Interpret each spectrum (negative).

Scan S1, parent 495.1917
214.0798 100
465.1867 75 C17H29N4O11- (loss of CH2O)
101.0215 50
435.1689 50 C16H27N4O10- (loss of C2H4O2)
495.1888 50 C18H31N4O12- (precursor)
83.0163 25
86.0223 25
100.0381 25
154.0644 25
171.0402 25 C6H7N2O4-
276.9702 25
293.0930 25 C5H17N4O10-
378.1530 25 C14H24N3O9-
408.1483 25 C16H26NO11- (loss of C2H5N3O)
Interpretation: Ion formula probably C18H31N4O12-. Another ion of the same compound would help confirm this. Eluted at 416 s.

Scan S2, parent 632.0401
632.0461 100 C18H21N5NaO15P2- (precursor)
111.0176 36 C2H4N2NaO2-
294.9385 24
305.0135 24
529.2109 24
110.0352 12 C4H4N3O-
304.0327 12
304.9988 12
405.9738 12
406.9654 12
521.0003 12
529.2433 12
529.2820 12
Interpretation: Ion formula probably C18H21N5NaO15P2-. Another ion of the same compound would help confirm this. Eluted at 416 s.

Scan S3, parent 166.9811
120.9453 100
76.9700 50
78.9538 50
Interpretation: Ion formula probably C7H3O3S-. Some main peaks are unassigned, so the spectrum may be mixed. Eluted at 417 s.

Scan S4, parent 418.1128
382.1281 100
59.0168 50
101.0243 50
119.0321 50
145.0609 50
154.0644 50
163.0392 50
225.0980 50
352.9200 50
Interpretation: Ion formula probably C14H25ClNO11-. Some main peaks are unassigned, so the spectrum may be mixed. Eluted at 417 s.

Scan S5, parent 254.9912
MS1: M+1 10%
78.9600 100 O3P-
110.0705 69
154.0626 18
96.9700 14 H2O4P-
81.0412 11
81.0488 7
93.0477 7
108.0601 7
127.0501 7
137.0381 7
Interpretation: Likely formula C6H9O9P ([M-H]-, ion C6H8O9P-). Eluted at 418 s.
Candidates for C6H9O9P [M-H]-, with the chance of each: Ascorbic acid 2-phosphate, O=C1OC(C(O)CO)C(O)=C1OP(=O)(O)O (30%) | O=C1OC(C(O)CO)C(OP(=O)(O)O)=C1O (14%) | Ascorbate 6-phosphate, O=C1OC(C(O)COP(=O)(O)O)C(O)=C1O (8%) | other (48%)

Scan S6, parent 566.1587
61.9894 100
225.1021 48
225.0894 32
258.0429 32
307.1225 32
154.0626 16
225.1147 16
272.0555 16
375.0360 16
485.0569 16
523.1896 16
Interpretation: Not annotated. Eluted at 418 s.

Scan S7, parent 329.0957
100.0380 100 C2H7NNaO2-
59.0114 50
96.9728 50
101.0242 50 C4H5O3-
142.0490 50 C4H9NNaO3-
154.0661 50 C11H8N-
155.0688 50
207.0375 50 C7H8N2NaO4-
Interpretation: Likely formula C11H20N2O8 ([M+Na-2H]-, ion C11H18N2NaO8-). Another ion of the same compound would help confirm this. The spectrum may be mixed. Eluted at 418 s.

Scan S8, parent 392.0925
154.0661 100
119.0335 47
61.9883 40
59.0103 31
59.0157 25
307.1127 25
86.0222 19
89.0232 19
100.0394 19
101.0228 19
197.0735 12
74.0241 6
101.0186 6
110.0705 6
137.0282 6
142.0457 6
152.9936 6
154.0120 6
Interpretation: Fragments with one fitting formula: 89.0232 C3H5O3-, 74.0241 C2H4NO2-. Commonly read as 89.0232 (lactate), though other structures fit. Eluted at 418 s.

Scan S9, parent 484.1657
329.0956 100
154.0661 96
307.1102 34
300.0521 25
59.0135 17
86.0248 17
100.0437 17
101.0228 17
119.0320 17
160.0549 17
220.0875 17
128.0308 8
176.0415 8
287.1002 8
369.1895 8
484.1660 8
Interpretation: Fragments with one fitting formula: 86.0248 C3H4NO2-, 59.0135 C2H3O2-. Eluted at 418 s.

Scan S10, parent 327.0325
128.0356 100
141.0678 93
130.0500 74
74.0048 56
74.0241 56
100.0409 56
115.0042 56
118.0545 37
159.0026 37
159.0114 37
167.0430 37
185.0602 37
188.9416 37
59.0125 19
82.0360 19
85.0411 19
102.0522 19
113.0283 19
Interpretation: Fragments with one fitting formula: 115.0042 C4H3O4-, 100.0409 C4H6NO2-, 85.0411 C3H5N2O-, 74.0241 C2H4NO2-, 59.0125 C2H3O2-. Commonly read as 74.0241 (glycinate), though other structures fit. Ranked ion formulas (unconfirmed): C12H12ClN4O3S-, score 0.10. Eluted at 420 s.

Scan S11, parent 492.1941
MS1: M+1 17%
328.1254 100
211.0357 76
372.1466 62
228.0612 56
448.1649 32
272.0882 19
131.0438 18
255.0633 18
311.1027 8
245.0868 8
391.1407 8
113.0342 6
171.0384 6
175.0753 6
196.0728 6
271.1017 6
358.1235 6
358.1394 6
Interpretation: Ranked ion formulas (unconfirmed): C18H30N5O11-, score 0.52; C22H30N5O6S-, score 0.12. Top candidate: [M-H]- of C18H31N5O11. Under C18H30N5O11-: peaks explained: 448.1649 C16H26N5O10-, 358.1394 C13H20N5O7-, 272.0882 C10H14N3O6-, 271.1017 C9H19O9-, 255.0633 C10H11N2O6-, 228.0612 C8H10N3O5-, 211.0357 C8H7N2O5-, 196.0728 C8H10N3O3-, 175.0753 C11H11O2-. Eluted at 420 s.

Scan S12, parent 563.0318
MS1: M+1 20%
384.9819 100
305.0111 32
402.9812 32
158.9229 21
272.9465 21
318.9510 21
318.9661 21
208.9770 11
230.9477 11 C3H5O8P2-
318.9836 11
323.0167 11
385.0095 11
385.9861 11
536.2162 11
545.2637 11
Interpretation: Likely formula C15H22N2O17P2 ([M-H]-, ion C15H21N2O17P2-). This scan alone may not settle the call. Eluted at 420 s.
Candidates for C15H22N2O17P2 [M-H]-, with the chance of each: O=C1C(O)C(CO)OC(OP(=O)(O)OP(=O)(O)OCC2OC(n3ccc(=O)[nH]c3=O)C(O)C2O)C1O (28%) | O=CC1OC(OP(=O)(O)OP(=O)(O)OCC2OC(n3ccc(=O)[nH]c3=O)C(O)C2O)C(O)C(O)C1O (22%) | other (50%)

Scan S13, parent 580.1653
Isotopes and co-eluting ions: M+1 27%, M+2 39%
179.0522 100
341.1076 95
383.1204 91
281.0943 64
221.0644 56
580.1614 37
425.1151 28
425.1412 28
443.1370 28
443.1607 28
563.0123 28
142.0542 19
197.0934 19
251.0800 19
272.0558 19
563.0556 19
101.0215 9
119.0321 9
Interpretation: Ranked ion formulas (unconfirmed): C19H35NO17P-, score 0.34; C20H35ClNO16-, score 0.11. Eluted at 420 s.

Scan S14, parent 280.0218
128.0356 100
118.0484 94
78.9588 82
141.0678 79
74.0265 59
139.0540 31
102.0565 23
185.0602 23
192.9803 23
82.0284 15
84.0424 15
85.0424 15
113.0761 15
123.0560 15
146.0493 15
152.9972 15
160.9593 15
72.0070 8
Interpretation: The ion is C6H12NNaO8P-. Another ion of the same compound would help confirm this. Eluted at 420 s.

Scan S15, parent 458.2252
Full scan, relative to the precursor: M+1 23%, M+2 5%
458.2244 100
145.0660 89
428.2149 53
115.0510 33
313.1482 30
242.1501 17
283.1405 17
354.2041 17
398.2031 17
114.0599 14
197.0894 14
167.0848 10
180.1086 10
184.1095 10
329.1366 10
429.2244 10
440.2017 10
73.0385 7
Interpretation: Precursor loses CH2O to 428.2149, C2H4O2 to 398.2031. Eluted at 421 s.

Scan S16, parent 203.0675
74.0253 100 C2H4NO2-
59.0093 50
Interpretation: [M-H]- of C7H12N2O5; a weak lead is NC(CCC(=O)O)C(=O)NCC(=O)O or something close to it. Likely class: Carboxylic acids and derivatives. This scan alone may not settle the call. Eluted at 421 s.
Candidates for C7H12N2O5 [M-H]-, with the chance of each: NC(CCC(=O)O)C(=O)NCC(=O)O (58%) | Glutamylglycine, NC(CCC(=O)NCC(=O)O)C(=O)O (3%) | other (39%)

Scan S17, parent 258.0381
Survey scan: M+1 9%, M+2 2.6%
78.9588 100 O3P-
171.0090 27
96.9701 5 H2O4P-
Interpretation: [M-H]- of C6H14NO8P; best candidate, uncertain: glycero-3-phosphoserine, NC(COP(=O)(O)OCC(O)CO)C(=O)O. Likely class: Glycerophospholipids. Eluted at 421 s.
Candidates for C6H14NO8P [M-H]-, with the chance of each: glycero-3-phosphoserine, NC(COP(=O)(O)OCC(O)CO)C(=O)O (64%) | NC(COP(=O)(O)OC(CO)CO)C(=O)O (5%) | other (31%)

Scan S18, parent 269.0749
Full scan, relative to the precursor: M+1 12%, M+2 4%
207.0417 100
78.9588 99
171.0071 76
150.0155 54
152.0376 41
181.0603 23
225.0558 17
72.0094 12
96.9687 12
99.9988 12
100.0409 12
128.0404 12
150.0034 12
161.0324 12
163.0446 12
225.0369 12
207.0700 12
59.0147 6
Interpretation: The ion is C9H14N2NaO6-. Another ion of the same compound would help confirm this. Eluted at 421 s.

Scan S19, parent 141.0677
59.0136 100 C2H3O2- (loss of C4H6N2)
Interpretation: Ion formula probably C6H9N2O2-. Possibly formed in the source. Eluted at 422 s.

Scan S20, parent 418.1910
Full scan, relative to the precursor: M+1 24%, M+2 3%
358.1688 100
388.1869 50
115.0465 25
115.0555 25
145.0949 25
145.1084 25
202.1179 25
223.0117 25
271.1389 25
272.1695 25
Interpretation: Precursor loses C2H4O2 to 358.1688. Fragments with one fitting formula: 115.0555 C9H7-. Eluted at 422 s.

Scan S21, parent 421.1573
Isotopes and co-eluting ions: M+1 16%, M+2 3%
104.0378 100
74.0254 25 C2H4NO2-
201.0505 22 C7H9N2O5-
301.1146 20
196.0729 15 C8H10N3O3-
171.0403 15 C6H7N2O4-
113.0373 13
139.0524 6 C6H7N2O2-
157.0614 6 C6H9N2O3-
179.0410 5
154.0175 5
Interpretation: Likely formula C15H26N4O10 ([M-H]-, ion C15H25N4O10-). Eluted at 422 s.

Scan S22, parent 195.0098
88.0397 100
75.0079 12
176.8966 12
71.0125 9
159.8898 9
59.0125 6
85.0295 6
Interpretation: Fragments with one fitting formula: 71.0125 C3H3O2-. The spectrum may be mixed. Eluted at 423 s.

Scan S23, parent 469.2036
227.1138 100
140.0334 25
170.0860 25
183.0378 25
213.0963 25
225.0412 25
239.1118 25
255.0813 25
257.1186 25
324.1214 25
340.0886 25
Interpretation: Ranked ion formulas (unconfirmed): C18H33N2O12-, score 0.23. The spectrum may be mixed. Eluted at 423 s.

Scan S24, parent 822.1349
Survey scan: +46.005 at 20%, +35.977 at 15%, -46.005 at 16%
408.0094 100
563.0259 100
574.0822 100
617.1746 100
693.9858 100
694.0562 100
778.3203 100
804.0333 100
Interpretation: Ion formula probably C24H39N7O17P3S-. Eluted at 423 s.

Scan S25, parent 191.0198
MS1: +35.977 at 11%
87.0117 100
111.0072 100 C5H3O3- (loss of CH4O4)
85.0295 50 C4H5O2-
Interpretation: The ion is C6H7O7-. Eluted at 424 s.

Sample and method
Organism: Homo sapiens
Instrument: ABI Sciex 6600 TripleTOF
Study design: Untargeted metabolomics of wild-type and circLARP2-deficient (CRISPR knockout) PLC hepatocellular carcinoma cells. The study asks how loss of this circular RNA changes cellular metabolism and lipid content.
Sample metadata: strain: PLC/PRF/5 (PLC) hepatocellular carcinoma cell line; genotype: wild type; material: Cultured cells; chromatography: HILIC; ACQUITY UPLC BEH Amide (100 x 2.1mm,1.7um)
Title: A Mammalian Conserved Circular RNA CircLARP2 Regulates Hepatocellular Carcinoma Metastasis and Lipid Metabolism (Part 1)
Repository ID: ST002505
